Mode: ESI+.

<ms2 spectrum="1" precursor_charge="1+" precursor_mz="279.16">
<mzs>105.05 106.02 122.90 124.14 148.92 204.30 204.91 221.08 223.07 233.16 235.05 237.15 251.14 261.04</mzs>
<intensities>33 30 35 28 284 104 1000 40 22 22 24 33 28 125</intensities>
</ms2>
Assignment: Composition C16H23O4+; not identified further. A better scan would help confirm this. Elutes at 5687 s. CE 35.

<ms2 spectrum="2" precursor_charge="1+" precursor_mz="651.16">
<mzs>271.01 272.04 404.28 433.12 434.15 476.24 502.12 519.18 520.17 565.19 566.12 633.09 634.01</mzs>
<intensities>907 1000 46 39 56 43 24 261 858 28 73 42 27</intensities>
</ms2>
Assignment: Best ion formula, uncertain: C29H31O17+. This spectrum alone may not be enough to confirm it. Elutes at 5703 s. CE 35.

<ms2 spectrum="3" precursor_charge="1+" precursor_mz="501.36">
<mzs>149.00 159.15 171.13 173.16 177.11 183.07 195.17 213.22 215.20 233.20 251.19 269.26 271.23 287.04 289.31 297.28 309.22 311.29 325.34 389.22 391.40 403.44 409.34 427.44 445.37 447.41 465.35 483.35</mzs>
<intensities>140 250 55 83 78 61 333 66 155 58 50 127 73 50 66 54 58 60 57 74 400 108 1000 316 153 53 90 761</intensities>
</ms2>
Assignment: Composition C31H49O5+; not identified further. A better scan would help confirm this. Elutes at 5715 s. CE 35.

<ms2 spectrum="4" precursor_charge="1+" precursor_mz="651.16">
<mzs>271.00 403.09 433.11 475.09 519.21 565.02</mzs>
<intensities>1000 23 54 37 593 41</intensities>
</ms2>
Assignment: Best ion formula, uncertain: C29H31O17+. This spectrum alone may not be enough to confirm it. Elutes at 5728 s. CE 35.

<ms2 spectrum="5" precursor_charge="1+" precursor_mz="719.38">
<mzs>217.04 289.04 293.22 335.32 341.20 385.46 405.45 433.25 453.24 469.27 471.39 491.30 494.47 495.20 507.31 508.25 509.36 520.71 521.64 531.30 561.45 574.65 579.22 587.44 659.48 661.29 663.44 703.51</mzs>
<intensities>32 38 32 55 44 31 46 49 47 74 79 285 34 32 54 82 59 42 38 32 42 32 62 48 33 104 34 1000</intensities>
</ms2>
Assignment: Best ion formula, uncertain: C38H51N6O8+. This spectrum alone may not be enough to confirm it. Elutes at 5730 s. CE 35.

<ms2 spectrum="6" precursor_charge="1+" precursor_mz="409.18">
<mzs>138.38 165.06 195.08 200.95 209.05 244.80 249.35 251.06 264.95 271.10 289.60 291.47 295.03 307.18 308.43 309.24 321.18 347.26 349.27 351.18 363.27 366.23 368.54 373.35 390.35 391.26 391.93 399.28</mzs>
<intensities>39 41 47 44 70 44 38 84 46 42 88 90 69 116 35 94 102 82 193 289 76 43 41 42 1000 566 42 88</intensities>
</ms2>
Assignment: Best ion formula, uncertain: C23H30KO4+. This ion alone may not settle the call. Elutes at 5747 s. CE 35.

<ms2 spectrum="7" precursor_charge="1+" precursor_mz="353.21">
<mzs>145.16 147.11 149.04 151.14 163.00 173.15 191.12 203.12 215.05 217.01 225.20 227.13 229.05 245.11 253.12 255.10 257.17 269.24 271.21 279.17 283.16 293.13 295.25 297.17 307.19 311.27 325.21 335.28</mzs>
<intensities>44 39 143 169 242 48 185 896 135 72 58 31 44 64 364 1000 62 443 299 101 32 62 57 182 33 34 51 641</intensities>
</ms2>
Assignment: Composition C23H29O3+; not identified further. This ion alone may not settle the call. Elutes at 5748 s. CE 35.

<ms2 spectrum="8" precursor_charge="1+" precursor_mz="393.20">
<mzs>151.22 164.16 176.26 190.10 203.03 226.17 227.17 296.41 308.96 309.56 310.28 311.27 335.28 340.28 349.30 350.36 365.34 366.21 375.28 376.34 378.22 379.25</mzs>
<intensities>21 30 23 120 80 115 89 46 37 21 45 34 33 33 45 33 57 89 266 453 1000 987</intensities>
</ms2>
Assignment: Composition C23H30NaO4+; not identified further. This ion alone may not settle the call. Elutes at 5752 s. CE 35.

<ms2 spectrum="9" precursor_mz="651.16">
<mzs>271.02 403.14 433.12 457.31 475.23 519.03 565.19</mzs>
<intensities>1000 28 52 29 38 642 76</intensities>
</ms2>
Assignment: Best ion formula, uncertain: C29H31O17+. This spectrum alone may not be enough to confirm it. Elutes at 5764 s. CE 35.

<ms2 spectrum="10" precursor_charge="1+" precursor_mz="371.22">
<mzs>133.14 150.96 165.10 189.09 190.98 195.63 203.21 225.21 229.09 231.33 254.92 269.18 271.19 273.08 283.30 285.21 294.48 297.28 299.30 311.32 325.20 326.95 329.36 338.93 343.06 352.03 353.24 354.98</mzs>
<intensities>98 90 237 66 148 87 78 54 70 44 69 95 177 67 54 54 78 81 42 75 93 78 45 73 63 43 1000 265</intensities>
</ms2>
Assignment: Composition C23H31O4+; not identified further. This ion alone may not settle the call. Elutes at 5766 s. CE 35.

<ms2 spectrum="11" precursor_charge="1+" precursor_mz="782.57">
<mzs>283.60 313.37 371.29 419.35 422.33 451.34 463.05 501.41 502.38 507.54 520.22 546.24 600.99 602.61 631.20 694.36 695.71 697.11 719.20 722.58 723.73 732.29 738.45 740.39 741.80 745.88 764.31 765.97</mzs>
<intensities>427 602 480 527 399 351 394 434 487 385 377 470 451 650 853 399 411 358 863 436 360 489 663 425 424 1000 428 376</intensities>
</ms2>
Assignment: Best ion formula, uncertain: C44H81NO8P+. A better scan would help confirm this. Elutes at 5780 s. CE 35.

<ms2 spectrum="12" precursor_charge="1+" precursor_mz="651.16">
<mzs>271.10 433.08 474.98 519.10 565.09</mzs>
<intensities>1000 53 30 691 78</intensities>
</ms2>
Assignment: Composition C29H31O17+; not identified further. A better scan would help confirm this. Elutes at 5796 s. CE 35.

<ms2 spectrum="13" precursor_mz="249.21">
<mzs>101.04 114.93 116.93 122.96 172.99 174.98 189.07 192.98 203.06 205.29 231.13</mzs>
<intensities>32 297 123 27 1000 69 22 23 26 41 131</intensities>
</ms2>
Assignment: Best ion formula, uncertain: C13H29O4+. This spectrum alone may not be enough to confirm it. Elutes at 5801 s. CE 35.

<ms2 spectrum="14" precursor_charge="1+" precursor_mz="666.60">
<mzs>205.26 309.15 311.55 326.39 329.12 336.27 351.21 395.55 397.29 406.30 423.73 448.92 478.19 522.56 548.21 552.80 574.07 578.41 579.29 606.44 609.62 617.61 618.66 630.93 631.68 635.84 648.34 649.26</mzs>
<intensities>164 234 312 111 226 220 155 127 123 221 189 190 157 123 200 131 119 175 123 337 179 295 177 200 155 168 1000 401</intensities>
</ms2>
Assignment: Best ion formula, uncertain: C41H80NO5+. This spectrum alone may not be enough to confirm it. Elutes at 5807 s. CE 35.

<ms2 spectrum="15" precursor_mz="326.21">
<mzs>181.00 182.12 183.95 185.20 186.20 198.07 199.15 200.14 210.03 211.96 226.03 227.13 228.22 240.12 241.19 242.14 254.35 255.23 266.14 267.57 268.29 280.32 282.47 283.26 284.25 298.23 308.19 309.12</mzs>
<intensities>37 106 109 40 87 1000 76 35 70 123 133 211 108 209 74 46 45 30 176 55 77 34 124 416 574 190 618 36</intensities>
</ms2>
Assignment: Composition C21H28NO2+; not identified further. A better scan would help confirm this. Elutes at 5813 s. CE 35.

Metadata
Listed for the study as a whole: Petroselinum crispum, blank sample
MS platform: LTQ-FT (Thermo Fisher Scientific)
Sample: organism: Petroselinum crispum; cultivar: Paramount; treatment: greenhouse grown, 15N labeled
Project: LC-MS analysis of parsley
